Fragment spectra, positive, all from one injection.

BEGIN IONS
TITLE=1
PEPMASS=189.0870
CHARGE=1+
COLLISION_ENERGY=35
103.0583 100
102.0549 95 C4H8NO2+ loss of C3H5NO2
56.0496 83 C3H6N+
57.0529 57
86.0601 21 C4H8NO+
74.0601 14 C3H8NO+
144.0656 11 C6H10NO3+ loss of CH3NO
58.0651 11 C3H8N+
144.0847 9
59.0686 7
85.0524 6
131.0771 6
70.0653 5 C4H8N+
116.0706 5 C5H10NO2+ loss of C2H3NO2
71.0686 5
88.0391 5 C3H6NO2+
75.0636 4
END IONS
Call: Ion formula C7H13N2O4+; adduct and structure open. Confidence 0.94. Eluted at 10.4 min.

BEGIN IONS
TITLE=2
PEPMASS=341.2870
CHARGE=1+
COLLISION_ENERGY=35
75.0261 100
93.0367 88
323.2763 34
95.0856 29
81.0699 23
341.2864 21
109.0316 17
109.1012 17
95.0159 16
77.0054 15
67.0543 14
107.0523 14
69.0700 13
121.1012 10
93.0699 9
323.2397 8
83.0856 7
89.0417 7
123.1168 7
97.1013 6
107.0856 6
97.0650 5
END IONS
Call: Neutral losses: H2O to 323.2763. Tentative formulas, best first: C21H41OS+ (87% of fragment height). Assuming C21H41OS+: main product ions: 323.2763 C21H39S+, 123.1168 C9H15+, 121.1012 C9H13+, 109.1012 C8H13+, 107.0856 C8H11+, 107.0523 C4H11OS+, 97.1013 C7H13+, 97.0650 C6H9O+, 95.0856 C7H11+, 93.0699 C7H9+, 93.0367 C3H9OS+, 89.0417 C4H9S+, 83.0856 C6H11+, 81.0699 C6H9+, 77.0054 C2H5OS+, 75.0261 C3H7S+, 69.0700 C5H9+, 67.0543 C5H7+. Eluted at 10.4 min.

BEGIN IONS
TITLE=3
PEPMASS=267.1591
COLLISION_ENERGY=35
123.0803 100 C8H11O+
109.0647 54 C7H9O+
81.0699 42 C6H9+
95.0855 41 C7H11+
109.1012 34 C8H13+
119.0855 27 C9H11+
133.1012 26 C10H13+
105.0698 26 C8H9+
55.0542 22 C4H7+
121.1013 22 C9H13+
83.0856 21 C6H11+
67.0544 20 C5H7+
97.0649 19 C6H9O+
93.0699 18 C7H9+
91.0542 17 C7H7+
169.0859 16 C9H13O3+ loss of C6H10O
107.0856 16 C8H11+
135.0810 15 C9H11O+
85.0650 15 C5H9O+
147.1165 14 C11H15+
111.0803 14 C7H11O+
161.1332 13 C12H17+
END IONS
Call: Likely formula C15H22O4 ([M+H]+, ion C15H23O4+). Confidence 0.82. The spectrum may be mixed. Eluted at 10.1 min.

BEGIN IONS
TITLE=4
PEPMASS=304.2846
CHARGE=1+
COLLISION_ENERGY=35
118.0866 100 C5H12NO2+
106.0866 84 C4H12NO2+
242.0472 53
69.0703 45 C5H9+
115.8949 42
111.0607 41
68.9189 41
END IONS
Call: Tentative composition C17H38NO3+. Confidence 0.84. Eluted at 10.1 min.
Candidates, with the chance of each: 2-[3-(2-ethylhexoxy)pentyl-(2-hydroxyethyl)amino]ethanol, CCCCC(CC)COC(CC)CCN(CCO)CCO as [M+H]+ 17% | 3-hydroxymargarate, CCCCCCCCCCCCCCC(O)CC(=O)O as [M+NH4]+ 4% | none of these 79%

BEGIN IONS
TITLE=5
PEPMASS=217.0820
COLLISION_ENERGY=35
102.0550 100 C4H8NO2+
56.0496 63 C3H6N+
55.0543 54 C4H7+
129.0658 50 C5H9N2O2+ loss of C3H4O3
97.1012 43 C7H13+
86.0601 40 C4H8NO+
189.0867 39 C7H13N2O4+ loss of CO
217.0823 33 C8H13N2O5+ precursor
125.0961 33
143.0813 25 C6H11N2O2+ loss of C2H2O3
81.0700 25 C6H9+
107.0854 22
83.0856 21 C6H11+
69.0699 19 C5H9+
79.0543 18 C6H7+
203.1282 16
67.0544 14 C5H7+
111.0441 14 C6H7O2+
132.0658 13 C5H10NO3+ loss of C3H3NO2
58.0653 11 C3H8N+
119.0856 11
55.0180 11 C3H3O+
END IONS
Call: Tentative composition C8H13N2O5+. Confidence 0.69. Eluted at 10.3 min.
Candidates, with the chance of each: Ethylenediaminetriacetic acid, O=C(O)CNCCN(CC(=O)O)CC(=O)O as [M+H-H2O]+ 28% | 2-[4-(carboxymethyl)-3-oxopiperazin-1-yl]acetic acid, O=C(O)CN1CCN(CC(=O)O)C(=O)C1 as [M+H]+ 5% | none of these 67%

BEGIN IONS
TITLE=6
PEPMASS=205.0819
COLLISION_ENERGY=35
130.0499 100 C5H8NO3+ loss of C2H5NO2
149.0233 50
56.0496 41 C3H6N+
57.0700 18 C4H9+
102.0550 16 C4H8NO2+
121.0285 8
72.0809 6 C4H10N+
65.0387 6 C5H5+
121.1012 5
107.0857 5
93.0702 5
73.0286 5 C3H5O2+
END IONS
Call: Likely formula C7H12N2O5 ([M+H]+, ion C7H13N2O5+). Confidence 0.89. Eluted at 10.4 min.
Candidates for C7H12N2O5 [M+H]+, with the chance of each: O=CN(CCNCC(=O)O)CC(=O)O (in silico) 18% | glycyl-glutamate, NCC(=O)NC(CCC(=O)O)C(=O)O 4% | none of these 78%

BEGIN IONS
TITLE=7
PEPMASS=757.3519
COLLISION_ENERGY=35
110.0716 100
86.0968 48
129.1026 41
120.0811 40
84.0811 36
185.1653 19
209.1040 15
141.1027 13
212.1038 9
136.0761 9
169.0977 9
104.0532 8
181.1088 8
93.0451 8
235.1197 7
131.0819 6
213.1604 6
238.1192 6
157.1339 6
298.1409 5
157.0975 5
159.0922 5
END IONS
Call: Fragments with one fitting formula: 169.0977 C8H13N2O2+, 159.0922 C10H11N2+, 157.1339 C8H17N2O+, 157.0975 C7H13N2O2+, 141.1027 C7H13N2O+, 136.0761 C8H10NO+, 131.0819 C5H11N2O2+, 129.1026 C6H13N2O+, 120.0811 C8H10N+, 110.0716 C5H8N3+, 93.0451 C5H5N2+, 86.0968 C5H12N+, 84.0811 C5H10N+. Commonly read as 120.0811 (phenylalanine immonium), 110.0716 (histidine immonium), 86.0968 (leucine or isoleucine immonium), though other structures fit. The spectrum may be mixed. Eluted at 10.1 min.

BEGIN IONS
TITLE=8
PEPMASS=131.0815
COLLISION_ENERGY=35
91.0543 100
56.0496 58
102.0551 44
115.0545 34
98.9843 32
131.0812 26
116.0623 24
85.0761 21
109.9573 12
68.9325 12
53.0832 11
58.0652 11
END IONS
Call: Likely formula C5H10N2O2 ([M+H]+, ion C5H11N2O2+). Some main peaks are unassigned, so the spectrum may be mixed. The spectrum may be mixed. Eluted at 10.2 min.

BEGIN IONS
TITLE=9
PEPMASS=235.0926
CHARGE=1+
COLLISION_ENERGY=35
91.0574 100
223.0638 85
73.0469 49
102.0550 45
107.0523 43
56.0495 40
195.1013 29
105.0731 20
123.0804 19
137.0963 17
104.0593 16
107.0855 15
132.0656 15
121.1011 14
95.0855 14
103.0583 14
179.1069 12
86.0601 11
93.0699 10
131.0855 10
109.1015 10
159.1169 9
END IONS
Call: Reads as metal adduct ion. Confidence 0.93. Eluted at 10.3 min.

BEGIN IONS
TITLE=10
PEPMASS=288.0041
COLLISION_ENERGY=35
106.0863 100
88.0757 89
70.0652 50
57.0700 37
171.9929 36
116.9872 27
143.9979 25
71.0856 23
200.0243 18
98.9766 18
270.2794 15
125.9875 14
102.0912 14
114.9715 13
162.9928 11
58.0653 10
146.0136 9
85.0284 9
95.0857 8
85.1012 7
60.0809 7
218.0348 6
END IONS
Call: Fragments with one fitting formula: 85.1012 C6H13+, 85.0284 C4H5O2+, 71.0856 C5H11+, 70.0652 C4H8N+, 60.0809 C3H10N+, 58.0653 C3H8N+, 57.0700 C4H9+. Commonly read as 70.0652 (proline immonium), though other structures fit. Tentative formulas, best first: C8H12KNO6P+ (90% of fragment height). The spectrum may be mixed. Eluted at 10.4 min.

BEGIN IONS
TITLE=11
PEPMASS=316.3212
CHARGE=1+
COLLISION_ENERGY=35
88.0758 100
106.0863 88
70.0652 51
107.0897 47
89.0791 41
270.2796 31 C17H36NO+ loss of C2H6O
71.0856 29 C5H11+
108.0907 25
161.0599 22
71.0686 21
58.0733 21
60.0446 20
133.0650 18
300.3177 17
81.0699 15 C6H9+
86.1049 11
95.0857 11 C7H11+
277.1075 11
79.0545 10 C6H7+
91.0542 10
85.1013 10 C6H13+
189.0916 10
END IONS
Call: Tentative composition C19H42NO2+. Confidence 0.84. Eluted at 10.3 min.

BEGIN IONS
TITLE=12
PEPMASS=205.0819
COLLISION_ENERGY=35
130.0503 100 C5H8NO3+ loss of C2H5NO2
149.0237 72
56.0497 45 C3H6N+
121.0288 26
57.0701 24 C4H9+
102.0551 22 C4H8NO2+
END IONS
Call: Likely formula C7H12N2O5 ([M+H]+, ion C7H13N2O5+). Confidence 0.90. Eluted at 10.1 min.
Candidates for C7H12N2O5 [M+H]+, with the chance of each: O=CN(CCNCC(=O)O)CC(=O)O (in silico) 18% | glycyl-glutamate, NCC(=O)NC(CCC(=O)O)C(=O)O 4% | none of these 78%

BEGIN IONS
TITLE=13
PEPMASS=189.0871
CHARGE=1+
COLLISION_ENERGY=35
103.0584 100
102.0550 99 C4H8NO2+ loss of C3H5NO2
56.0496 80 C3H6N+
57.0530 50
86.0602 26 C4H8NO+
144.0655 17 C6H10NO3+ loss of CH3NO
74.0601 12 C3H8NO+
58.0653 12 C3H8N+
158.1539 8
85.0523 5
144.0850 5
84.0445 5 C4H6NO+
59.0687 5
71.0686 5
117.0742 4
END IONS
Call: Ion formula C7H13N2O4+; adduct and structure open. Confidence 0.94. Eluted at 10.3 min.

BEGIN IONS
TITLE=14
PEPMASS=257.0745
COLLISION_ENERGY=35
257.0740 100 C8H14N2NaO6+ precursor
95.0855 78 C7H11+
239.0635 60 C8H12N2NaO5+ loss of H2O
81.0699 48 C6H9+
55.0544 41 C4H7+
109.1011 38
67.0544 28 C5H7+
57.0700 28 C4H9+
119.0855 27
107.0856 22 C8H11+
121.1011 22
69.0700 21 C5H9+
93.0699 21 C7H9+
60.0808 19 C3H10N+
93.0368 19
75.0262 19
111.0802 19 C7H11O+
97.0648 18 C6H9O+
95.0159 18
137.0961 17
83.0855 17 C6H11+
85.1014 16 C6H13+
END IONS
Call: [M+Na]+ of C8H14N2O6; best candidate, uncertain: Ethylenediaminetriacetic acid, O=C(O)CNCCN(CC(=O)O)CC(=O)O. This ion alone may not settle the call. Confidence 0.68. Eluted at 10.3 min.

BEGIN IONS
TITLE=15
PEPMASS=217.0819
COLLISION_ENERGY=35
102.0549 100 C4H8NO2+
55.0543 90 C4H7+
97.1012 58 C7H13+
56.0497 58 C3H6N+
123.0242 52
69.0700 47 C5H9+
164.1514 39
83.0857 38 C6H11+
81.0699 37 C6H9+
111.0805 33 C7H11O+
97.0651 31 C6H9O+
189.0870 31 C7H13N2O4+ loss of CO
107.0854 30
79.0295 28 C4H3N2+
121.1014 28
164.1232 28
121.0285 27 C7H5O2+ loss of CH8N2O3
192.8333 26
93.0700 25 C7H9+
87.0867 25
END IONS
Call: Tentative composition C8H13N2O5+. A better scan would help confirm this. Confidence 0.82. The spectrum may be mixed. Eluted at 10.1 min.

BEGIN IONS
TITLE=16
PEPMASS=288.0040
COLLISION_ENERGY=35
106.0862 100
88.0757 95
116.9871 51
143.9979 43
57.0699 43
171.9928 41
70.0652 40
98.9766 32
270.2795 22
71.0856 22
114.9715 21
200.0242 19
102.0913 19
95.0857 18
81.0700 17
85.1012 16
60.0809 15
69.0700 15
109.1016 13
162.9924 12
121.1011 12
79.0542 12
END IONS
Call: Fragments with one fitting formula: 85.1012 C6H13+, 81.0700 C6H9+, 79.0542 C6H7+, 71.0856 C5H11+, 70.0652 C4H8N+, 69.0700 C5H9+, 60.0809 C3H10N+, 57.0699 C4H9+. Commonly read as 70.0652 (proline immonium), though other structures fit. Tentative formulas, best first: C8H12KNO6P+ (89% of fragment height). Eluted at 10.4 min.

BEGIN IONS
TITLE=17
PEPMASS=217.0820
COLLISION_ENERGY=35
102.0550 100 C4H8NO2+
56.0496 56 C3H6N+
189.0870 41 C7H13N2O4+ loss of CO
86.0602 37 C4H8NO+
129.0657 30 C5H9N2O2+ loss of C3H4O3
217.0818 24 C8H13N2O5+ precursor
143.0816 22 C6H11N2O2+ loss of C2H2O3
55.0544 21 C4H7+
97.1014 21 C7H13+
123.0242 17
125.0959 15
132.0654 13 C5H10NO3+ loss of C3H3NO2
107.0859 9
203.1093 9
119.0858 9
105.0700 8
75.1056 8
69.0702 8 C5H9+
170.1284 8
108.9920 7
62.9897 7
93.0701 7 C7H9+
END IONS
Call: Tentative composition C8H13N2O5+. Confidence 0.69. Eluted at 10.3 min.
Candidates, with the chance of each: Ethylenediaminetriacetic acid, O=C(O)CNCCN(CC(=O)O)CC(=O)O as [M+H-H2O]+ 28% | 2-[4-(carboxymethyl)-3-oxopiperazin-1-yl]acetic acid, O=C(O)CN1CCN(CC(=O)O)C(=O)C1 as [M+H]+ 5% | none of these 67%

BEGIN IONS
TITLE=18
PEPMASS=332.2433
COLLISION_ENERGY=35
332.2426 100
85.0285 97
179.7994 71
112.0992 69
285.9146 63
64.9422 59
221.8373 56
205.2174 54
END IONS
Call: Tentative composition C17H34NO5+. A better scan would help confirm this. Some main peaks are unassigned, so the spectrum may be mixed. Eluted at 9.9 min.

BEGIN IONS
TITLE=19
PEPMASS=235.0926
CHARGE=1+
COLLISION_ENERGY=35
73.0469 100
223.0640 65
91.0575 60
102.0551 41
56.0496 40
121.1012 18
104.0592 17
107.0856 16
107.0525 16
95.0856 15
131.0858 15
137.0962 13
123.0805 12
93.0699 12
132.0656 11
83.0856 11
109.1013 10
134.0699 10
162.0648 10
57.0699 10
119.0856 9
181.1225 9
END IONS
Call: Tentative composition C8H15N2O6+. Some main peaks are unassigned, so the spectrum may be mixed. Eluted at 10.4 min.

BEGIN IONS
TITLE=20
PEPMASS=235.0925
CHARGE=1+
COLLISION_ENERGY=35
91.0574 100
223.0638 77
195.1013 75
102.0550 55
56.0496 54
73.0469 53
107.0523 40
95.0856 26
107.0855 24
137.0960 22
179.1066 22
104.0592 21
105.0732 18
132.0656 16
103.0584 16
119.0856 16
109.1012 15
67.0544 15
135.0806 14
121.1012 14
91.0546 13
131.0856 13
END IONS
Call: Tentative composition C8H15N2O6+. Some main peaks are unassigned, so the spectrum may be mixed. Eluted at 10.2 min.

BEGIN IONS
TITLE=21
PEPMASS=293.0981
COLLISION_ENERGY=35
160.0606 100 C6H10NO4+
132.0657 91 C5H10NO3+
86.0602 20 C4H8NO+
114.0551 15 C5H8NO2+
74.0602 15 C3H8NO+
102.0551 10 C4H8NO2+
95.0857 9 C7H11+
88.0395 8 C3H6NO2+
123.0805 8 C8H11O+
121.1013 7 C9H13+
109.1012 7 C8H13+
60.0445 7 C2H6NO+
57.0700 6 C4H9+
237.1127 6
123.1169 6 C9H15+
93.0701 6 C7H9+
215.0958 5
293.0988 5 C10H17N2O8+ precursor
81.0700 5 C6H9+
END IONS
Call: [M+H]+ of C10H16N2O8; best candidate, uncertain: EDTA, O=C(O)CN(CCN(CC(=O)O)CC(=O)O)CC(=O)O. Confidence 0.70. Eluted at 10.5 min.
Candidates for C10H16N2O8 [M+H]+, with the chance of each: EDTA, O=C(O)CN(CCN(CC(=O)O)CC(=O)O)CC(=O)O 70% | none of these 30%

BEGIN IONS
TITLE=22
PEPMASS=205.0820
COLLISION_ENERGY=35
130.0503 100 C5H8NO3+ loss of C2H5NO2
149.0237 41
56.0498 40 C3H6N+
102.0553 15 C4H8NO2+
57.0702 15 C4H9+
121.0288 10
65.0389 7 C5H5+
107.0860 6
73.0287 5 C3H5O2+
105.0703 5
72.0811 5 C4H10N+
119.0859 4
159.1171 4
145.1016 4
END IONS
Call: Likely formula C7H12N2O5 ([M+H]+, ion C7H13N2O5+). Class: Carboxylic acids and derivatives. Confidence 0.89. Eluted at 10.3 min.
Candidates for C7H12N2O5 [M+H]+, with the chance of each: O=CN(CCNCC(=O)O)CC(=O)O (in silico) 18% | glycyl-glutamate, NCC(=O)NC(CCC(=O)O)C(=O)O 4% | none of these 78%

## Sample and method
Instrument: Thermo Orbitrap ID-X tribrid
Run type: pooled QC
Sample metadata: material: Blood (plasma); chromatography: Reversed phase; Thermo Accucore C18 (100 2.1mm, 2.6um)
Study: Metabolomics of COVID patients
